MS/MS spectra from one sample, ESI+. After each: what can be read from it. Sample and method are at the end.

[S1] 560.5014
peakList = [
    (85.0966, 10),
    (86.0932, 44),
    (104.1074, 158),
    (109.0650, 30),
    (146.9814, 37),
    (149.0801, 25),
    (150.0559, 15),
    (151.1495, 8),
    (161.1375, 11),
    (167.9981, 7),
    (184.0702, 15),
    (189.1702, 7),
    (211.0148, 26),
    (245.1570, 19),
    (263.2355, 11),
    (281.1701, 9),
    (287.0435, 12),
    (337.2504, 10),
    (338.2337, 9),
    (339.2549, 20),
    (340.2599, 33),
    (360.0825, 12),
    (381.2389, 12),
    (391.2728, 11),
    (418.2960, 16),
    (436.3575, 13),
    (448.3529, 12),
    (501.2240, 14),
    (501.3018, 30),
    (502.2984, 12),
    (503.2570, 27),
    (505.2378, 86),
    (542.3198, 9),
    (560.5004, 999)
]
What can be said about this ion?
Low-mass fragments fit 109.0650 C7H9O+, 104.1074 C5H14NO+. Commonly read as 104.1074 (choline), though other structures fit. Formula: undetermined. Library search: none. Retention time: 16.7 min.

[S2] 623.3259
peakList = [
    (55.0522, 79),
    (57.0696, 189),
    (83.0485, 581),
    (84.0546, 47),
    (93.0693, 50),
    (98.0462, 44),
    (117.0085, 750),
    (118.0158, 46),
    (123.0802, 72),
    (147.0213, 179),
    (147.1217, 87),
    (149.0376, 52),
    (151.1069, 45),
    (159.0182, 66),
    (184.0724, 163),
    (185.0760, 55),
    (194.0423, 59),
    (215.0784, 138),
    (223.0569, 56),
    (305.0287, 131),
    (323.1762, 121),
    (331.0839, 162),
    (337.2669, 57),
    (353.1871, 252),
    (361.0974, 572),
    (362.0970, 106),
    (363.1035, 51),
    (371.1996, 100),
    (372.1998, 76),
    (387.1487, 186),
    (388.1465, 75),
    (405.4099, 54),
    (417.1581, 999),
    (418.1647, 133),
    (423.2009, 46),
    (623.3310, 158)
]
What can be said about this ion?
Low-mass fragments fit 123.0802 C8H11O+, 57.0696 C4H9+. Formula: undetermined. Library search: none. Retention time: 17.7 min.

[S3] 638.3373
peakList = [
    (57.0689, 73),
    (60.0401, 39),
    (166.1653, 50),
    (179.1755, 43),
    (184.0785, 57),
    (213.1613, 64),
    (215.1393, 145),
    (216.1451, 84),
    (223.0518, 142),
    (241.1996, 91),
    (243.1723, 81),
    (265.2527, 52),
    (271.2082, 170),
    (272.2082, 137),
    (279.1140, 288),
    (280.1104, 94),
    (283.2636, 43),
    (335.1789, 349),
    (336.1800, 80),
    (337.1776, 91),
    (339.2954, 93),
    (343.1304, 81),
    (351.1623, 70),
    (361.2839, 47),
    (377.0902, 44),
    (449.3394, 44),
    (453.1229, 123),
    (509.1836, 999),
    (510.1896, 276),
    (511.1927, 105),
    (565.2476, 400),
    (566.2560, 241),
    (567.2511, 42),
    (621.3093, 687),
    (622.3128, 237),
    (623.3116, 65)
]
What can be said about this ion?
Precursor loses NH3 to 621.3093. Formula: undetermined. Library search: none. Retention time: 17.8 min.

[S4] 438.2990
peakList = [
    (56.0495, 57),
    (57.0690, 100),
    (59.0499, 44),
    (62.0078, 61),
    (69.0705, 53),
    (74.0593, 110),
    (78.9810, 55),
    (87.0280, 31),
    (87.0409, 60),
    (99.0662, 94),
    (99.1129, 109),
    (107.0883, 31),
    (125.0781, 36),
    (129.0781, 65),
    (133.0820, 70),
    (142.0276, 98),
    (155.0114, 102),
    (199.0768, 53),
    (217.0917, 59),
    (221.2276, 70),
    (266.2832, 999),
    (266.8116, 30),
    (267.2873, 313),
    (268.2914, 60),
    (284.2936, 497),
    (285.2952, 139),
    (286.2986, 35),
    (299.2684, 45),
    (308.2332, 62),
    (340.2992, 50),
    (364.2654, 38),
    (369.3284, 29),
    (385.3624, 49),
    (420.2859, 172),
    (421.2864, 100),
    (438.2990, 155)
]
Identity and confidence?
Precursor loses H2O to 420.2859. Low-mass fragments fit 99.0662 C3H7N4+, 74.0593 C3H8NO+, 57.0690 C4H9+. Formula: undetermined. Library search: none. Retention time: 20.1 min.

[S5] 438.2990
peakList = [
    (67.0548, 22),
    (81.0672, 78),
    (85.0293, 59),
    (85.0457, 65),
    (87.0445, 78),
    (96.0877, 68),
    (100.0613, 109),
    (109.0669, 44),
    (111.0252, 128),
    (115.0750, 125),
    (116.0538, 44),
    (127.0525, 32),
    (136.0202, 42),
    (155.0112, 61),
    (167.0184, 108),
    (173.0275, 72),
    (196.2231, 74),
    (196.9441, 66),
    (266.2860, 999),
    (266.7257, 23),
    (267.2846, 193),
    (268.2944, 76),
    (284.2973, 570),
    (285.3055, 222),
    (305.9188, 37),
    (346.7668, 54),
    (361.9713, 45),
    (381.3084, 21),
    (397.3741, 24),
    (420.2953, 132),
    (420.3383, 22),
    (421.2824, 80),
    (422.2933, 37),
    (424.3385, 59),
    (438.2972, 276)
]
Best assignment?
Composition C21H45NO6P+; not identified further. Retention time: 20.6 min.

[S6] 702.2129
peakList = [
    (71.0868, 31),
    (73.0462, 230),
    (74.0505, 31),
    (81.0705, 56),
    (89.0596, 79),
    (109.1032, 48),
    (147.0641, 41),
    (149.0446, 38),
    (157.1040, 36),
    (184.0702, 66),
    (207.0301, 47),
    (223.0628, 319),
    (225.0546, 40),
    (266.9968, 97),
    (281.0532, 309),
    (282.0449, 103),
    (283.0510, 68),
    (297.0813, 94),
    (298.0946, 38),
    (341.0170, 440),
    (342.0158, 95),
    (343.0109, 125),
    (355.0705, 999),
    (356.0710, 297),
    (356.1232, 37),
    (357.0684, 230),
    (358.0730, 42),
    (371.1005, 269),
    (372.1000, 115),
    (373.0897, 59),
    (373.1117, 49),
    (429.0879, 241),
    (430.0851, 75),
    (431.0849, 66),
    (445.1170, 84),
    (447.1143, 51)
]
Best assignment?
Low-mass fragments fit 89.0596 C4H9O2+, 81.0705 C6H9+. Formula: undetermined. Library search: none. Retention time: 21.0 min.

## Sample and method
Organism: Homo sapiens
MS platform: 6545 Q-TOF LC/MS
Preparation in this study: 5 million A549 cells extracted with cold methanol/water, lyophilized, redissolved in acetonitrile/water; Agilent 1290 UHPLC with Poroshell 120 SB-C18 column, Agilent 6545 Q-TOF.
Strain: A549
Material: lung cancer cell lysate
Project: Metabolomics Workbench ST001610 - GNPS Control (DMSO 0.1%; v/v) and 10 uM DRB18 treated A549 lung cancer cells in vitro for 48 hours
